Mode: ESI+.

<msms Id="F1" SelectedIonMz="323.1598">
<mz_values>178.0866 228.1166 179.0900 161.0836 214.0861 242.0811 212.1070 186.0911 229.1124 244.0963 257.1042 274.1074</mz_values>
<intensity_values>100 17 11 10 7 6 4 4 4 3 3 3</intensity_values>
<ann>"C10H12NO2+" "" "" "" "C13H12NO2+" "C14H12NO3+ loss of C2H11NO2" "C14H14NO+" "C12H12NO+" "" "" "" ""</ann>
</msms>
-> Likely formula C16H19NO5 ([M+NH4]+, ion C16H23N2O5+). (p = 0.85). Eluted at 14.1 min.

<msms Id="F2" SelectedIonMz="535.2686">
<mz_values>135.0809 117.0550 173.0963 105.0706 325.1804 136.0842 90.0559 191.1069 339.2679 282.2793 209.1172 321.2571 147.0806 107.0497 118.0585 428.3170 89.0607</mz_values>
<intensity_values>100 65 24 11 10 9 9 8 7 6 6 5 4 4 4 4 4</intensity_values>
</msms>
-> Fragments with one fitting formula: 135.0809 C9H11O+, 117.0550 C5H9O3+, 105.0706 C8H9+, 90.0559 C3H8NO2+. Formula: undetermined. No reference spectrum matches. Eluted at 14.1 min.

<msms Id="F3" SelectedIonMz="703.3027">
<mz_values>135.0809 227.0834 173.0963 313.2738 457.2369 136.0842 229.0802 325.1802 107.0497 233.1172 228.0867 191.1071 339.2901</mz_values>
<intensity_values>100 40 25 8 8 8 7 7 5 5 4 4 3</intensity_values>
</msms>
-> Fragments with one fitting formula: 135.0809 C9H11O+, 107.0497 C7H7O+. Formula: undetermined. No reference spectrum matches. Eluted at 14.1 min.

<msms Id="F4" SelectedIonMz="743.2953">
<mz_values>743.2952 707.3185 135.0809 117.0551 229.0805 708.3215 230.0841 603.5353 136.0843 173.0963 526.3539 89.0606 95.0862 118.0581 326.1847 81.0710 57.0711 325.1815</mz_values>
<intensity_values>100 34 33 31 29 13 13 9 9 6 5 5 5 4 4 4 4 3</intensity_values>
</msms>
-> Fragments with one fitting formula: 135.0809 C9H11O+, 117.0551 C5H9O3+, 95.0862 C7H11+, 89.0606 C4H9O2+. Formula: undetermined. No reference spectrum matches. Eluted at 14.1 min.

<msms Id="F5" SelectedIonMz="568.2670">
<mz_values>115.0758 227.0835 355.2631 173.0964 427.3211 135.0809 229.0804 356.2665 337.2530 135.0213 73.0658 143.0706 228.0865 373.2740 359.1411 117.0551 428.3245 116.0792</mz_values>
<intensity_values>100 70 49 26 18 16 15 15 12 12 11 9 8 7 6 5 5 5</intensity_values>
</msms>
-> Fragments with one fitting formula: 135.0809 C9H11O+, 117.0551 C5H9O3+, 115.0758 C6H11O2+. Formula: undetermined. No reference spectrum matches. Eluted at 14.0 min.

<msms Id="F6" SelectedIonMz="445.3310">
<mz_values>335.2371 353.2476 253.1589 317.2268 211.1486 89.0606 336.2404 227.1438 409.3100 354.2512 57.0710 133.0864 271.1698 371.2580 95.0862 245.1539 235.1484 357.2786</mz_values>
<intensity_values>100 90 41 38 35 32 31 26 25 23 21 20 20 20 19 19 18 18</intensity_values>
<ann>"" "" "" "" "C16H19+" "" "" "C16H19O+" "C28H41O2+ loss of 2 H2O" "" "C4H9+" "" "C18H23O2+" "C24H35O3+ loss of C4H10O" "C7H11+" "C16H21O2+" "C18H19+" "C24H37O2+ loss of C4H8O2"</ann>
</msms>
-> Composition C28H45O4+; not identified further. (p = 0.98). Eluted at 14.1 min.

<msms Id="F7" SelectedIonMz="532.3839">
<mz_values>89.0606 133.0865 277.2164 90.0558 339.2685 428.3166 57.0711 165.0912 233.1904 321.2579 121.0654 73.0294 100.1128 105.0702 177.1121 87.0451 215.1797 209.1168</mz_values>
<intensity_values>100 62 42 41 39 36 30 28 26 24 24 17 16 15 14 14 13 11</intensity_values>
<ann>"" "" "C18H29O2+" "" "" "C27H42NO3+" "" "C10H13O2+" "C16H25O+" "" "C8H9O+" "C3H5O2+" "" "C8H9+" "" "C4H7O2+" "C16H23+" "C12H17O3+"</ann>
</msms>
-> Composition C28H54NO8+; not identified further. This scan alone may not settle the call. (p = 0.97). Eluted at 14.1 min.

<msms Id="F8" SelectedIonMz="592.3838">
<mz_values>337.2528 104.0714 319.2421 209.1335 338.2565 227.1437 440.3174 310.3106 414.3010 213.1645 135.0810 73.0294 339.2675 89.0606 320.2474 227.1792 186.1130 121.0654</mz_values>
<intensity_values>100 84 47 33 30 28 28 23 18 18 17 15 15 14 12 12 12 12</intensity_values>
<ann>"C24H33O+" "C4H10NO2+" "C24H31+" "C16H17+" "" "C16H19O+" "C28H42NO3+" "C20H40NO+" "C26H40NO3+" "C16H21+" "C9H11O+" "C3H5O2+" "C24H35O+" "" "" "C17H23+" "C9H16NO3+" "C8H9O+"</ann>
</msms>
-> Likely formula C33H53NO8 ([M+H]+, ion C33H54NO8+). Class: Steroids and steroid derivatives. This scan alone may not settle the call. (p = 0.88). Eluted at 14.0 min.

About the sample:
Sample origin: Fusarium fujikuroi
Acquired on: Q Exactive
Study design: Fusarium fujikuroi was grown in high- or low-nitrogen ICI medium, with or without conditioned medium from Ralstonia solanacearum GMI1000 or its ralsolamycin-deficient ΔrmyA mutant. The study asks how the bacterial lipopeptide ralsolamycin changes fungal secondary metabolite production.
Medium: high-nitrogen ICI medium (60 mM NH4NO3)
Treatment: unconditioned medium control
Material: culture extract
Study: Fusarium
